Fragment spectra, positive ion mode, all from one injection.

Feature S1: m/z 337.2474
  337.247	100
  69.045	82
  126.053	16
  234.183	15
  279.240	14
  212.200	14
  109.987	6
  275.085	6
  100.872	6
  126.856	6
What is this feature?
Small ions: 69.045 C3H5N2+. Candidate ion formulas, none certain: C19H33N2O3+, score 0.15. It comes off at 4.2 min.

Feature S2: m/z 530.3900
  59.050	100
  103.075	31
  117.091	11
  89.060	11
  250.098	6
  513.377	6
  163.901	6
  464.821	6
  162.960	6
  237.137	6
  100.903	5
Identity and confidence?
Likely formula C25H52O10 ([M+NH4]+, ion C25H56NO10+). Confidence 0.74. It comes off at 4.3 min.
Ranked candidates for C25H52O10 [M+NH4]+: CC(CO)OCC(C)OCC(C)OCC(C)OCC(C)OCC(C)OCC(C)OCCOCCO (in silico): 10%; COCC(O)COC(C)COC(C)COC(C)COC(C)COC(C)COC(C)COC(C)CO: 3%; something else: 87%
Assigned peaks: m/z 117.091 C6H13O2+; m/z 103.075 C5H11O2+; m/z 89.060 C4H9O2+; m/z 59.050 C3H7O+

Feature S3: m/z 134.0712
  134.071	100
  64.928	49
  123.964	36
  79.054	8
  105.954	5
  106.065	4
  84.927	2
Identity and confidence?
Ion formula C7H8N3+; adduct and structure open. It comes off at 4.3 min.

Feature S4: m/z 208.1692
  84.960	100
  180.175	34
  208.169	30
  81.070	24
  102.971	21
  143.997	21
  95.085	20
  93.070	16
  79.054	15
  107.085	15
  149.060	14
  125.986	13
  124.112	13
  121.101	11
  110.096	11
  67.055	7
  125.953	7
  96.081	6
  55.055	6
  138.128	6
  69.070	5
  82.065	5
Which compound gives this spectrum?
Tentative composition C13H22NO+. It comes off at 4.3 min.

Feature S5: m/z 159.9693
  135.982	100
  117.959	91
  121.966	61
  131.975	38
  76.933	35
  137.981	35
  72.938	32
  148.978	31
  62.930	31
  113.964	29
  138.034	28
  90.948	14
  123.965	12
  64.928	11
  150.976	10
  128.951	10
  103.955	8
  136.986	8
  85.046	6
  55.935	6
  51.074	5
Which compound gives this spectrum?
Neutral losses: CO to 131.975, C2H2O to 117.959, CH2O2 to 113.964. It comes off at 4.4 min.

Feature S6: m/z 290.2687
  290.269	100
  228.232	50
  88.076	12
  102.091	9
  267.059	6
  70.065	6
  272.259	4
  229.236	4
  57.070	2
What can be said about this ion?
[M+H]+ of C16H35NO3; a weak lead is 2-[decyl-[2-(2-hydroxyethoxy)ethyl]amino]ethanol, CCCCCCCCCCN(CCO)CCOCCO or something close to it. Class: Organonitrogen compounds. Confidence 0.68. It comes off at 4.4 min.
Ranked candidates for C16H35NO3 [M+H]+: 2-[decyl-[2-(2-hydroxyethoxy)ethyl]amino]ethanol, CCCCCCCCCCN(CCO)CCOCCO: 68%; something else: 32%
Assigned peaks: m/z 290.269 C16H36NO3+ precursor; m/z 272.259 C16H34NO2+ loss of H2O; m/z 228.232 C14H30NO+ loss of C2H6O2; m/z 102.091 C5H12NO+; m/z 88.076 C4H10NO+; m/z 70.065 C4H8N+; m/z 57.070 C4H9+

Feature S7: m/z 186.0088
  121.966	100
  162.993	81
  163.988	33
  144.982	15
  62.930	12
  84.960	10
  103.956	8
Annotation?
Likely inorganic or metal-containing ion. Confidence 0.80. It comes off at 4.4 min.

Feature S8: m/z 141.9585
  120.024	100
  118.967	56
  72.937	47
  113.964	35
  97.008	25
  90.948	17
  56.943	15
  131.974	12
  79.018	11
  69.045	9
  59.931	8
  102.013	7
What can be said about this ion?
Likely inorganic or metal-containing ion. Confidence 0.80. It comes off at 4.4 min.

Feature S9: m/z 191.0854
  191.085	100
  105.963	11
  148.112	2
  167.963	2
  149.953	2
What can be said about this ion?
Tentative composition C15H11+. May be an in-source fragment. It comes off at 4.4 min.

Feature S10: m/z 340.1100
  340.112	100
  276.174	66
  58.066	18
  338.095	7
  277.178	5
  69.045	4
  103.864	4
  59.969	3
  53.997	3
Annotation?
Small ions: 69.045 C3H5N2+, 58.066 C3H8N+. It comes off at 4.4 min.

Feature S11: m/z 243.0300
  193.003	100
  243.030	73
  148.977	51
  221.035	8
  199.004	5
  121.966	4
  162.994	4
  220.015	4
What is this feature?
Likely metal adduct ion. Confidence 0.58. It comes off at 4.5 min.

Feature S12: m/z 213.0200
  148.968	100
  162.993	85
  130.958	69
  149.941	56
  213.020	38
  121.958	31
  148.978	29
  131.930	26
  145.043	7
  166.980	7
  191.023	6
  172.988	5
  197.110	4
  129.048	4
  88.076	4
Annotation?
Likely inorganic or metal-containing ion. Confidence 0.80. It comes off at 4.5 min.

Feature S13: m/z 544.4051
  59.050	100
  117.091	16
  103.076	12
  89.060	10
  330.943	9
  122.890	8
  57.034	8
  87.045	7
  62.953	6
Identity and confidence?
Likely formula C26H54O10 ([M+NH4]+, ion C26H58NO10+). Confidence 0.82. It comes off at 4.5 min.
Ranked candidates for C26H54O10 [M+NH4]+: CC(O)COC(C)COC(C)COC(C)COC(C)COC(C)COC(C)COC(C)COCCO (in silico): 13%; CC(CO)OCC(C)OCC(C)OCC(C)OCC(C)OCC(C)OCC(C)OCC(C)OCCO (in silico): 7%; something else: 80%
Assigned peaks: m/z 117.091 C6H13O2+; m/z 103.076 C5H11O2+; m/z 89.060 C4H9O2+; m/z 87.045 C4H7O2+; m/z 59.050 C3H7O+; m/z 57.034 C3H5O+

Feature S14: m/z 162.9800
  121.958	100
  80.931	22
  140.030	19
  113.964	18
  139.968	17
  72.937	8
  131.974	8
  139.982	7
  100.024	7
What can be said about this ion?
Likely inorganic or metal-containing ion. Confidence 0.80. It comes off at 4.6 min.

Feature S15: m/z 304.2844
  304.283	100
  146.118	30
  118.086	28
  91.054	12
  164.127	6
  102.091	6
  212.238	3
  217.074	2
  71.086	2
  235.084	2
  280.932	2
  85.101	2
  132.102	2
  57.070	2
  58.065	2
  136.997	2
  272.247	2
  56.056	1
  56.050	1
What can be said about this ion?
Candidate ion formulas, none certain: C17H38NO3+, score 0.86. If C17H38NO3+: peaks explained: 212.238 C14H30N+, 146.118 C7H16NO2+, 132.102 C6H14NO2+, 118.086 C5H12NO2+, 102.091 C5H12NO+, 91.054 C7H7+, 85.101 C6H13+, 71.086 C5H11+, 58.065 C3H8N+, 57.070 C4H9+, 56.050 C3H6N+. It comes off at 4.6 min.

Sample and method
Acquired on: Q Exactive
Study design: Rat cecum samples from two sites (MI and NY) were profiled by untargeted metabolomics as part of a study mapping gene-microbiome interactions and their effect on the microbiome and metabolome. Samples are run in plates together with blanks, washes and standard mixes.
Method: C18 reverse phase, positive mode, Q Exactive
Run type: standard
Material: standard mix
Data set: CMI - SEED - Cecum Metabolomics
Keywords: rat, cecum, SEED, CMI
Accession: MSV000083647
